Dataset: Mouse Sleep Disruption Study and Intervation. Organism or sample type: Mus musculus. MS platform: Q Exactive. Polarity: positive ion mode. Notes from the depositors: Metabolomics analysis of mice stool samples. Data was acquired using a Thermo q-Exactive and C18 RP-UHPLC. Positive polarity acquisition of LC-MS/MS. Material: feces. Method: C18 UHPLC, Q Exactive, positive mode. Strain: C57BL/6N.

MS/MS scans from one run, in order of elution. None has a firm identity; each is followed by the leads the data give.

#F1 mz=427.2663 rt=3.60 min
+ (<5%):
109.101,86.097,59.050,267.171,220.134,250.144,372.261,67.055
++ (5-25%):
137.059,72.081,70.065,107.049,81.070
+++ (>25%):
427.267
Fragments with one fitting formula: 109.101 C8H13+, 86.097 C5H12N+, 81.070 C6H9+, 72.081 C4H10N+, 70.065 C4H8N+, 67.055 C5H7+, 59.050 C3H7O+.

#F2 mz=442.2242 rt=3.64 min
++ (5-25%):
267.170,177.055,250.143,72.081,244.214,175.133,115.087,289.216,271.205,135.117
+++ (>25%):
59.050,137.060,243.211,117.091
Ion formula probably C22H36NO6S+.
Assigned peaks: 289.216 C19H29O2+; 271.205 C19H27O+; 250.143 C14H20NO3+; 243.211 C18H27+; 177.055 C10H9O3+; 175.133 C9H19O3+; 137.060 C8H9O2+; 135.117 C10H15+; 117.091 C6H13O2+; 72.081 C4H10N+; 59.050 C3H7O+

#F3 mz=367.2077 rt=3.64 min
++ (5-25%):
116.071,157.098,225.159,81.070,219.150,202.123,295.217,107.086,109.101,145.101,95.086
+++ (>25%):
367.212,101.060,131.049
A weak lead: FA 18:2;O4, C18H32O6, [M+Na]+. This ion alone may not settle the call.
Assigned peaks: 367.212 C18H32NaO6+ precursor; 145.101 C11H13+; 131.049 C9H7O+; 109.101 C8H13+; 107.086 C8H11+; 101.060 C5H9O2+; 95.086 C7H11+; 81.070 C6H9+
